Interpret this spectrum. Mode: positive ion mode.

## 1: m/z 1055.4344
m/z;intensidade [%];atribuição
1055.4307;100;C48H72NaO24+ precursor
539.2103;9;
625.2452;7;C28H42NaO14+
453.1732;7;C20H30NaO10+
711.2841;5;
367.1361;5;C16H24NaO8+
797.3219;3;
883.3560;3;
969.3950;3;
281.0991;2;C12H18NaO6+
626.2495;2;
712.2859;2;
540.2134;2;
798.3240;1;
155.0697;1;C8H11O3+
884.3559;1;
454.1757;1;
368.1414;1;
556.9675;1;
Best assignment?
Tentative composition C48H72NaO24+. Class: Carboxylic acids and derivatives. A better scan would help confirm this. Confidence 0.75. It comes off at 791 s.

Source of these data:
Source: Burkholderia
Mass spectrometer: impact
Sample metadata: extract: ethyl acetate; medium: LB; genotype: wild type; strain: Burkholderia cenocepacia J2315
Dataset: Burkholderia trimethoprim LB
Keywords: Burkholderia, Trimethoprim
Repository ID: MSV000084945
